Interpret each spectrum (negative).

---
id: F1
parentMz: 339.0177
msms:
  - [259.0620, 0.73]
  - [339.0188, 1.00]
Ion formula probably C14H11O8S-.
Peaks: 259.0620: C14H11O5- | 339.0188: C14H11O8S- (precursor)

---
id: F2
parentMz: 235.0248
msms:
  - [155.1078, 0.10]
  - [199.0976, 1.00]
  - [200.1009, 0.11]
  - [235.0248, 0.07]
Composition C11H7O6-; not identified further. A better scan would help confirm this. Much of the strong signal is not assigned to this ion.

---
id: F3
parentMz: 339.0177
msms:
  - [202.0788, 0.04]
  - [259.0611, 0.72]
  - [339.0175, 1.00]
Ion formula probably C14H11O8S-.
Peaks: 259.0611: C14H11O5- | 339.0175: C14H11O8S- (precursor)

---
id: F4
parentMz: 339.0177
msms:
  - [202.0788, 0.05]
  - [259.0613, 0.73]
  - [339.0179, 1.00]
Ion formula probably C14H11O8S-.
Peaks: 259.0613: C14H11O5- | 339.0179: C14H11O8S- (precursor)

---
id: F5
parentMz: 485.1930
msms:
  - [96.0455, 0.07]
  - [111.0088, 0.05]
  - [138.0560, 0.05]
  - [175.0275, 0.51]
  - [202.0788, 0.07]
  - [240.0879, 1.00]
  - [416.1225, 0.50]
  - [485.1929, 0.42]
Tentative formulas, best first: C25H29N2O8- (score 0.88, explains 89%). The first would be C25H30N2O8 as [M-H]-. If C25H29N2O8-: assigned ions: 240.0879 C11H14NO5-, 138.0560 C7H8NO2-, 111.0088 C5H3O3-, 96.0455 C5H6NO-.

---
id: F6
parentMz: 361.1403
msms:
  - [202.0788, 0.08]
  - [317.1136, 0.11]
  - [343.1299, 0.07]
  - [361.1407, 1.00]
Ion formula probably C18H21N2O6-.
Peaks: 317.1136: C16H17N2O5- | 343.1299: C18H19N2O5- | 361.1407: C18H21N2O6- (precursor)

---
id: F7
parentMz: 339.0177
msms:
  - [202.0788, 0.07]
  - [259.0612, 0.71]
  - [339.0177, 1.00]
Ion formula probably C14H11O8S-.
Peaks: 259.0612: C14H11O5- | 339.0177: C14H11O8S- (precursor)

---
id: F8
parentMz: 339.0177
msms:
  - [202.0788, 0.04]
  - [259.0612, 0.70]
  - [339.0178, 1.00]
Ion formula probably C14H11O8S-.
Peaks: 259.0612: C14H11O5- | 339.0178: C14H11O8S- (precursor)
